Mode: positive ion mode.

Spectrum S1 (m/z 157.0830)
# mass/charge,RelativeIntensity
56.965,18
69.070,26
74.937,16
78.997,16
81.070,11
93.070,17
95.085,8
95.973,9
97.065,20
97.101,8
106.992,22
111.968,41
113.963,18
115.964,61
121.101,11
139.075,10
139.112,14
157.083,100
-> Tentative composition C6H14NaO3+. The call may need more than this one scan. Some main peaks are unassigned, so the spectrum may be mixed. Elutes at 6.2 min.

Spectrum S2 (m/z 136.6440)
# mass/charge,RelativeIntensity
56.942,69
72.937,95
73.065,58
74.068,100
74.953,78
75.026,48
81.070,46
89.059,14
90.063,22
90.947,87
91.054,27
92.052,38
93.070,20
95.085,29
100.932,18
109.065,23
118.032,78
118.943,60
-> Unassigned. Elutes at 6.2 min.

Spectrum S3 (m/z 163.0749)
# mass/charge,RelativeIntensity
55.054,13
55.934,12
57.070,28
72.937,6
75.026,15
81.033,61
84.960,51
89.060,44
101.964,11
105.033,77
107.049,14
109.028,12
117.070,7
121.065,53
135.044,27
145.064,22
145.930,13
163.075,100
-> C10H11O2+; most likely C10H10O2 as [M+H]+. No structure assigned. Estimated probability 0.76. Elutes at 6.1 min.
Structure candidates for C10H10O2 [M+H]+, most likely first: Benzoylacetone, CC(=O)CC(=O)c1ccccc1 16%; not listed 84%
Peak formulas, by exact mass: m/z 55.054 C4H7+; m/z 81.033 C5H5O+ loss of C5H6O; m/z 105.033 C7H5O+ loss of C3H6O; m/z 107.049 C7H7O+ loss of C3H4O; m/z 109.028 C6H5O2+ loss of C4H6; m/z 117.070 C9H9+ loss of CH2O2; m/z 121.065 C8H9O+ loss of C2H2O; m/z 135.044 C8H7O2+ loss of C2H4; m/z 145.064 C10H9O+ loss of H2O; m/z 163.075 precursor

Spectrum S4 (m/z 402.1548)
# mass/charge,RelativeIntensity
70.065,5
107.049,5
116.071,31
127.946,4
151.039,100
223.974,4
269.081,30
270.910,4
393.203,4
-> Tentative composition C21H24NO7+. Estimated probability 0.68. Elutes at 6.2 min.
Peak formulas, by exact mass: m/z 70.065 C4H8N+; m/z 107.049 C7H7O+; m/z 116.071 C5H10NO2+; m/z 151.039 C8H7O3+; m/z 269.081 C16H13O4+

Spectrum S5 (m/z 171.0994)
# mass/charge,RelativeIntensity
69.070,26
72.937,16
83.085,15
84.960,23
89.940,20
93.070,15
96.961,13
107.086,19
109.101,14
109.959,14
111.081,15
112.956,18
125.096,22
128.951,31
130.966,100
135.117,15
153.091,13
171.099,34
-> Tentative composition C7H16NaO3+. Another ion of the same compound would help confirm this. Some main peaks are unassigned, so the spectrum may be mixed. Elutes at 6.1 min.

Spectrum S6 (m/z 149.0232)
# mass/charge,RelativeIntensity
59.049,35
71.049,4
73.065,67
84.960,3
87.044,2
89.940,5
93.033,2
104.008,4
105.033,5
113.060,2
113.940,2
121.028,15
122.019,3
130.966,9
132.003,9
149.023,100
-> Tentative composition C8H5O3+. Possibly formed in the source. Elutes at 6.2 min.

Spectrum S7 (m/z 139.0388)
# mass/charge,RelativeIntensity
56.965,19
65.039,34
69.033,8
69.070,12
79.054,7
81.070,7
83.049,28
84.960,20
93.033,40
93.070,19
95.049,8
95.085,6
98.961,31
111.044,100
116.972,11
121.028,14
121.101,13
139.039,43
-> Tentatively 3,4-Dihydroxybenzaldehyde, O=Cc1ccc(O)c(O)c1 (C7H6O3, [M+H]+). Estimated probability 0.59. Elutes at 6.1 min.
Structure candidates for C7H6O3 [M+H]+, most likely first: 3,4-Dihydroxybenzaldehyde, O=Cc1ccc(O)c(O)c1 59%; 2,3-Dihydroxybenzaldehyde, O=Cc1cccc(O)c1O 6%; 2,5-Dihydroxybenzaldehyde, O=Cc1cc(O)ccc1O 4%; not listed 31%
Peak formulas, by exact mass: m/z 65.039 C5H5+ loss of C2H2O3; m/z 69.033 C4H5O+ loss of C3H2O2; m/z 83.049 C5H7O+ loss of C2O2; m/z 93.033 C6H5O+ loss of CH2O2; m/z 95.049 C6H7O+ loss of CO2; m/z 111.044 C6H7O2+ loss of CO; m/z 121.028 C7H5O2+ loss of H2O; m/z 139.039 precursor

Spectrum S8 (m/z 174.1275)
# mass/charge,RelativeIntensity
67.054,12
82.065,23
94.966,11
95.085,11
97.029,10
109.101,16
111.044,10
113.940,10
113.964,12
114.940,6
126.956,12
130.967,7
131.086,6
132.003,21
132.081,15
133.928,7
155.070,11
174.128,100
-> Tentative composition C12H16N+. This scan alone may not settle the call. Elutes at 6.2 min.

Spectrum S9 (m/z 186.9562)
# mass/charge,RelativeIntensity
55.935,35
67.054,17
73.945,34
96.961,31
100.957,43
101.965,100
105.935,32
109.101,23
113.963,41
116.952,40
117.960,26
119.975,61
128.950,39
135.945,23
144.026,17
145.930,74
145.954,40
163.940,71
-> Reads as inorganic or metal-containing ion. Estimated probability 0.80. Elutes at 6.1 min.

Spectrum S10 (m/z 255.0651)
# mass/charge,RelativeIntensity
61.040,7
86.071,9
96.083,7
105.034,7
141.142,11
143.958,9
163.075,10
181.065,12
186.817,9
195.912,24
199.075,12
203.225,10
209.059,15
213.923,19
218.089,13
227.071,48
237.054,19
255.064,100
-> C15H11O4+; most likely C15H10O4 as [M+H]+. No structure assigned. Elutes at 6.2 min.

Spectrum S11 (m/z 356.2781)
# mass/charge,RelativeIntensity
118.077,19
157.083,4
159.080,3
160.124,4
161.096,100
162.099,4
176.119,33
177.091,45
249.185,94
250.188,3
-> Tentatively 1,4-bis(2-tert-butylperoxypropan-2-yl)benzene, CC(C)(C)OOC(C)(C)c1ccc(C(C)(C)OOC(C)(C)C)cc1 (C20H34O4, [M+NH4]+). Estimated probability 0.57. Elutes at 6.2 min.
Structure candidates for C20H34O4 [M+NH4]+, most likely first: 1,4-bis(2-tert-butylperoxypropan-2-yl)benzene, CC(C)(C)OOC(C)(C)c1ccc(C(C)(C)OOC(C)(C)C)cc1 57%; not listed 43%
Peak formulas, by exact mass: m/z 118.077 C9H10+•; m/z 161.096 C11H13O+; m/z 176.119 C12H16O+•; m/z 177.091 C11H13O2+

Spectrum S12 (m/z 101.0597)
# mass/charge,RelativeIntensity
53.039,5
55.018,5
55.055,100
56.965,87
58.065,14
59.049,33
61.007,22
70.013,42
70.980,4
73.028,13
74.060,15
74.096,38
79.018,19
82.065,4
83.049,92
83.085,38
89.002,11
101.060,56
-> Ion formula C5H9O2+; adduct and structure open. Possibly formed in the source. Elutes at 6.1 min.

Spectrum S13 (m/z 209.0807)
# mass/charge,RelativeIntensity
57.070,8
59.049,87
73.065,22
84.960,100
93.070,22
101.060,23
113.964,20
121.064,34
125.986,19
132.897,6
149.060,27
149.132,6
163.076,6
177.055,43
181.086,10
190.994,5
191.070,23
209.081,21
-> Ion formula C11H13O4+; adduct and structure open. Estimated probability 1.00. Elutes at 6.2 min.
Structure candidates for C11H12O4 [M+H]+, most likely first: Sinapaldehyde, COc1cc(C=CC=O)cc(OC)c1O 19%; Methyl ferulate, COC(=O)C=Cc1ccc(O)c(OC)c1 6%; not listed 75%
Peak formulas, by exact mass: m/z 57.070 C4H9+; m/z 59.049 C3H7O+; m/z 73.065 C4H9O+; m/z 93.070 C7H9+; m/z 101.060 C5H9O2+; m/z 121.064 C8H9O+ loss of C3H4O3; m/z 149.060 C9H9O2+ loss of C2H4O2; m/z 163.076 C10H11O2+ loss of CH2O2; m/z 177.055 C10H9O3+ loss of CH4O; m/z 181.086 C10H13O3+ loss of CO; m/z 191.070 C11H11O3+ loss of H2O; m/z 209.081 precursor

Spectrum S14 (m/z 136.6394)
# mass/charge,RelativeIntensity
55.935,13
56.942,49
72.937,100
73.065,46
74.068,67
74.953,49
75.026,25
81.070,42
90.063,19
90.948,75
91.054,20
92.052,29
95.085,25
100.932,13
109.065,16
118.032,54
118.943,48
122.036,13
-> No annotation. Elutes at 6.1 min.

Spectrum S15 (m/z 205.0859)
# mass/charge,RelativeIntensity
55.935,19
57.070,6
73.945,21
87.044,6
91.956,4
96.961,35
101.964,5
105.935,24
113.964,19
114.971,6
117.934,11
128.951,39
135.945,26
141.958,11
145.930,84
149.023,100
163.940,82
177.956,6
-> Tentatively Monobutyl phthalate, CCCCOC(=O)c1ccccc1C(=O)O (C12H14O4, [M+H-H2O]+). Some main peaks are unassigned, so the spectrum may be mixed. Elutes at 6.1 min.

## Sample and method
Organisms in the study include: Aspergillaceae sp., Meruliaceae sp.
Mass spectrometer: Q Exactive Plus
Preparation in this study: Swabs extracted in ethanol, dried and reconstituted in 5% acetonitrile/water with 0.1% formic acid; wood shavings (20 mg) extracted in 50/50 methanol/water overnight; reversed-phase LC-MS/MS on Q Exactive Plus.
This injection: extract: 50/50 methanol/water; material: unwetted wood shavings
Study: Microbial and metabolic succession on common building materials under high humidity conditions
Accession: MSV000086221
